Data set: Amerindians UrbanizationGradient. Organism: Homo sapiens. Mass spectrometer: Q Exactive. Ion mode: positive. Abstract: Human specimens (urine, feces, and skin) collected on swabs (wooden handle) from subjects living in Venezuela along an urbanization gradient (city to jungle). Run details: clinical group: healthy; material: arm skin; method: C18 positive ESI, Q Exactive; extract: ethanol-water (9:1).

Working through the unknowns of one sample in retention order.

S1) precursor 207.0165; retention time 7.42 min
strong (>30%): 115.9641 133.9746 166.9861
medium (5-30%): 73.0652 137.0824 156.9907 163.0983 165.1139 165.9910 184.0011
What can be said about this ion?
Reads as inorganic or metal-containing ion. A better scan would help confirm this.

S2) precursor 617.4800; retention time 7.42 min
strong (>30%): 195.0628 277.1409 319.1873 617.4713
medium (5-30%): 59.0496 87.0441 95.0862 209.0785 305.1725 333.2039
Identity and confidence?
Low-mass fragments fit 95.0862 C7H11+, 87.0441 C4H7O2+, 59.0496 C3H7O+.

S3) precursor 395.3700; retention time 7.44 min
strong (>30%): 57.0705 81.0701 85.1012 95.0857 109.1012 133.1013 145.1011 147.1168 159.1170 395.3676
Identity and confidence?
Ion C29H47+, likely [M+H-2H2O]+ of C29H50O2; structure open. Class: Steroids and steroid derivatives.
Fragment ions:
- 57.0705 = C4H9+
- 81.0701 = C6H9+
- 85.1012 = C6H13+
- 95.0857 = C7H11+
- 109.1012 = C8H13+
- 145.1011 = C11H13+
- 147.1168 = C11H15+
- 159.1170 = C12H15+
- 395.3676 = C29H47+ (precursor)

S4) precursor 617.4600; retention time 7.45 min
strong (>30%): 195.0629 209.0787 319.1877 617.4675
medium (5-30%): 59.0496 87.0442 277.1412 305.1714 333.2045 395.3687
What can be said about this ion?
Low-mass fragments fit 87.0442 C4H7O2+, 59.0496 C3H7O+.

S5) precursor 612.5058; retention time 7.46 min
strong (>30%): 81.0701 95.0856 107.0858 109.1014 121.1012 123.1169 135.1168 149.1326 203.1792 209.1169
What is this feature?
Low-mass fragments fit 149.1326 C11H17+, 135.1168 C10H15+, 123.1169 C9H15+, 109.1014 C8H13+, 107.0858 C8H11+, 95.0856 C7H11+, 81.0701 C6H9+.

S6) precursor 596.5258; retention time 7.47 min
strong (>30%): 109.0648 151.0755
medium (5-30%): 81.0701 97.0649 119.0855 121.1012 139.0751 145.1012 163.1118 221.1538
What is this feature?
Ion formula probably C36H70NO5+. A better scan would help confirm this.
Fragment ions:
- 81.0701 = C6H9+
- 97.0649 = C6H9O+
- 109.0648 = C7H9O+
- 119.0855 = C9H11+
- 139.0751 = C8H11O2+
- 145.1012 = C11H13+
- 151.0755 = C9H11O2+
- 163.1118 = C11H15O+
- 221.1538 = C14H21O2+

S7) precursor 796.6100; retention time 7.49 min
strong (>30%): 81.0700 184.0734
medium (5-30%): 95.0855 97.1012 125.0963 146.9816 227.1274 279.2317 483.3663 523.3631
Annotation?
Low-mass fragments fit 97.1012 C7H13+, 95.0855 C7H11+, 81.0700 C6H9+.

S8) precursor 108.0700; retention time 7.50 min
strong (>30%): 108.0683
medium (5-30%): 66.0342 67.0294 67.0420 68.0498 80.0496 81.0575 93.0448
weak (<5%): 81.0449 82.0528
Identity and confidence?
Low-mass fragments fit 93.0448 C5H5N2+, 81.0449 C4H5N2+, 80.0496 C5H6N+, 68.0498 C4H6N+, 67.0294 C3H3N2+, 66.0342 C4H4N+.

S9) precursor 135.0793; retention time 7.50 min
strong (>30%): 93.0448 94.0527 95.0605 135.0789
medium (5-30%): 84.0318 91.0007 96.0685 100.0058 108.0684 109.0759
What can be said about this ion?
Losses from the precursor: HCN to 108.0684. Low-mass fragments fit 95.0605 C5H7N2+, 93.0448 C5H5N2+.

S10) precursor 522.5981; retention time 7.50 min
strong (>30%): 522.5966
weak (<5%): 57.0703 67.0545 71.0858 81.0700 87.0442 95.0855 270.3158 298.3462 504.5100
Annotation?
Ion formula probably C36H76N+.

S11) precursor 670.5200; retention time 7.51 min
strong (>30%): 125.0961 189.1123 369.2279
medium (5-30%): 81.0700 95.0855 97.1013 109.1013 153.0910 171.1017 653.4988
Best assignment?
Low-mass fragments fit 109.1013 C8H13+, 97.1013 C7H13+, 95.0855 C7H11+, 81.0700 C6H9+. Ranked ion formulas (unconfirmed): C38H73NO6P+ 0.09.

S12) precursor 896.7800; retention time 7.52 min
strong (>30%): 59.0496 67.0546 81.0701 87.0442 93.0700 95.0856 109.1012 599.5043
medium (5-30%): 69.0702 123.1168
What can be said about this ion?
Ion formula probably C56H104NaO6+.

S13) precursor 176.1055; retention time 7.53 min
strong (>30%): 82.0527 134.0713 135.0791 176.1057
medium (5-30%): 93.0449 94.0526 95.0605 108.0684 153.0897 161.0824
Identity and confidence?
Low-mass fragments fit 134.0713 C7H8N3+.

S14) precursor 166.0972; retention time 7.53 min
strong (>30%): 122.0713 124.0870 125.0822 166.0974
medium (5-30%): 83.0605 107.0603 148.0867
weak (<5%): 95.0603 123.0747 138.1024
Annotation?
Ion C8H12N3O+, likely [M+H]+ of C8H11N3O; structure open.
Fragment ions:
- 83.0605 = C4H7N2+ (loss of C4H5NO)
- 107.0603 = C6H7N2+ (loss of C2H5NO)
- 122.0713 = C6H8N3+ (loss of C2H4O)
- 124.0870 = C6H10N3+ (loss of C2H2O)
- 148.0867 = C8H10N3+ (loss of H2O)
- 166.0974 = C8H12N3O+ (precursor)
Chance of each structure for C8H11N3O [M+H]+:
- 0.05 N-[(2-methylpyrimidin-4-yl)methyl]acetamide, CC(=O)NCc1ccnc(C)n1
- 0.05 CC(=O)Cc1cnc(C)nc1N (in silico)
- 0.03 Cc1ncc(CCC=O)c(N)n1 (in silico)
- 0.87 not listed

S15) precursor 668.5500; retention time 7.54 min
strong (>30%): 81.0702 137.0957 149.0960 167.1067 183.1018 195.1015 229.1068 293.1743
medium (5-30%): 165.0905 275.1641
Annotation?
Low-mass fragments fit 81.0702 C6H9+.

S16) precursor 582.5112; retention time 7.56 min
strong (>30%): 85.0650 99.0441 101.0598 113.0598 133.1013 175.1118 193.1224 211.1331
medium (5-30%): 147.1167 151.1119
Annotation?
Ranked ion formulas (unconfirmed): C35H68NO5+ 0.53. Top candidate: [M+NH4]+ of C35H64O5. Assuming C35H68NO5+: fragment formulas: 211.1331 C12H19O3+, 193.1224 C12H17O2+, 175.1118 C12H15O+, 151.1119 C10H15O+, 147.1167 C11H15+, 113.0598 C6H9O2+, 101.0598 C5H9O2+, 99.0441 C5H7O2+, 85.0650 C5H9O+.

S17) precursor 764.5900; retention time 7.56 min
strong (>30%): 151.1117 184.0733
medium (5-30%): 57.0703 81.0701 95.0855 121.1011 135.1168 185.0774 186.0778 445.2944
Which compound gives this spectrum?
Low-mass fragments fit 135.1168 C10H15+, 95.0855 C7H11+, 81.0701 C6H9+, 57.0703 C4H9+.

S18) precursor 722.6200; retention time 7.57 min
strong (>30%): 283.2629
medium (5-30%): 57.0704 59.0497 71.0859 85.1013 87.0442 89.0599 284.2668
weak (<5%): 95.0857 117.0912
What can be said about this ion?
Low-mass fragments fit 89.0599 C4H9O2+, 87.0442 C4H7O2+, 85.1013 C6H13+, 71.0859 C5H11+, 59.0497 C3H7O+, 57.0704 C4H9+. Ranked ion formulas (unconfirmed): C46H80N3O3+ 0.22.

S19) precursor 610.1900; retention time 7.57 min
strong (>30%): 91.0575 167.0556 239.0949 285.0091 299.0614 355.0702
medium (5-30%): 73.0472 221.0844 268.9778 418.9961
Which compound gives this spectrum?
Reads as siloxane background ion.

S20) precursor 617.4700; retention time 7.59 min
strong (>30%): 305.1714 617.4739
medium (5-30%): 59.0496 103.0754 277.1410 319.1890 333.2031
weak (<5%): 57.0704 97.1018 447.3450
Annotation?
Low-mass fragments fit 59.0496 C3H7O+, 57.0704 C4H9+.

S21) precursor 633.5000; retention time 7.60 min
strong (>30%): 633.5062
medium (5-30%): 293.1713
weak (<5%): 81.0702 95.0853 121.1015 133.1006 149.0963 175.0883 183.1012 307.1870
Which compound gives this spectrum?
Low-mass fragments fit 149.0963 C10H13O+, 95.0853 C7H11+, 81.0702 C6H9+.

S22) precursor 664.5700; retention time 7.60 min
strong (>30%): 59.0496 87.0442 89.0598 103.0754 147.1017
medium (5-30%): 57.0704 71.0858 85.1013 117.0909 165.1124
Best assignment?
Low-mass fragments fit 147.1017 C7H15O3+, 89.0598 C4H9O2+, 87.0442 C4H7O2+, 85.1013 C6H13+, 71.0858 C5H11+, 59.0496 C3H7O+, 57.0704 C4H9+. Ranked ion formulas (unconfirmed): C37H78NO8+ 0.32.

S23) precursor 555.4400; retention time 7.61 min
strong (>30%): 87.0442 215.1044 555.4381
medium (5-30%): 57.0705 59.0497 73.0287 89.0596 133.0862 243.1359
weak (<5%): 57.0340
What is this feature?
Low-mass fragments fit 89.0596 C4H9O2+, 87.0442 C4H7O2+, 73.0287 C3H5O2+, 59.0497 C3H7O+, 57.0705 C4H9+, 57.0340 C3H5O+.

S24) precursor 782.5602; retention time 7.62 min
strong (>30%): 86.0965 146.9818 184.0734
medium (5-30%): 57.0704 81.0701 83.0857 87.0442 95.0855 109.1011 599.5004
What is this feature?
Low-mass fragments fit 109.1011 C8H13+, 95.0855 C7H11+, 87.0442 C4H7O2+, 86.0965 C5H12N+, 83.0857 C6H11+, 81.0701 C6H9+, 57.0704 C4H9+.

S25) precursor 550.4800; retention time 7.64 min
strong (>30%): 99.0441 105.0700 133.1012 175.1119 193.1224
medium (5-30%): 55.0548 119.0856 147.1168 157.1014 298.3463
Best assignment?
Low-mass fragments fit 157.1014 C12H13+, 147.1168 C11H15+, 119.0856 C9H11+, 105.0700 C8H9+, 55.0548 C4H7+. Ranked ion formulas (unconfirmed): C34H64NO4+ 0.48.

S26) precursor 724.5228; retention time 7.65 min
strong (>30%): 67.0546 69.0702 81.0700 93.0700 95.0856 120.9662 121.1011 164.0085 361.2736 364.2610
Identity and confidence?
Ion formula probably C41H75NO7P+. Class: Glycerophospholipids. A better scan would help confirm this.
Fragment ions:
- 67.0546 = C5H7+
- 69.0702 = C5H9+
- 81.0700 = C6H9+
- 93.0700 = C7H9+
- 95.0856 = C7H11+
- 361.2736 = C23H37O3+
- 364.2610 = C18H39NO4P+

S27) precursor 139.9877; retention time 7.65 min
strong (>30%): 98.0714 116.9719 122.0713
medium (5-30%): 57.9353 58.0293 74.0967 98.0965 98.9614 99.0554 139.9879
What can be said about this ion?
Reads as inorganic or metal-containing ion. A better scan would help confirm this.

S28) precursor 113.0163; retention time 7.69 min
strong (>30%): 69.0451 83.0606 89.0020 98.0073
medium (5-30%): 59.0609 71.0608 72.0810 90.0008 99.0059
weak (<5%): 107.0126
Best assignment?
No annotation.

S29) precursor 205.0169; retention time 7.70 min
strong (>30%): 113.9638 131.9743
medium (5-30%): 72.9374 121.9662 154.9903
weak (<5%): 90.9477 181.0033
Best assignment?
Reads as inorganic or metal-containing ion.

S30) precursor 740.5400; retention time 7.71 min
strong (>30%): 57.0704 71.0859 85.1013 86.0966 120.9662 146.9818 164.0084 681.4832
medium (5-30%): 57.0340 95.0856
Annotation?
Low-mass fragments fit 95.0856 C7H11+, 86.0966 C5H12N+, 85.1013 C6H13+, 71.0859 C5H11+, 57.0704 C4H9+, 57.0340 C3H5O+.

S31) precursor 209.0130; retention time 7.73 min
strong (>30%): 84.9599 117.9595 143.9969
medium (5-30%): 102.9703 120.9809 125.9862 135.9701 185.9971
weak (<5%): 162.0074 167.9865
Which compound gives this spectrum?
Reads as inorganic or metal-containing ion.

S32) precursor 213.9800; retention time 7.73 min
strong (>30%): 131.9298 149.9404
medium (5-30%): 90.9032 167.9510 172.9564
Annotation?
Reads as inorganic or metal-containing ion.

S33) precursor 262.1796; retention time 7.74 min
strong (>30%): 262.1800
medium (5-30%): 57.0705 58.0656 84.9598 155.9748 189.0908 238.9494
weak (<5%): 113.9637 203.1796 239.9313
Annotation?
Ion formula C16H24NO2+; adduct and structure open. A better scan would help confirm this.
Fragment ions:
- 57.0705 = C4H9+
- 58.0656 = C3H8N+
- 189.0908 = C12H13O2+ (loss of C4H11N)
- 203.1796 = C15H23+ (loss of CHNO2)
- 262.1800 = C16H24NO2+ (precursor)

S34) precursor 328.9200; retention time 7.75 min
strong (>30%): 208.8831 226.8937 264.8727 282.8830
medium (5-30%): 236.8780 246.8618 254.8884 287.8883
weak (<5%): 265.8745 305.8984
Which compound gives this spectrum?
Reads as inorganic or metal-containing ion.
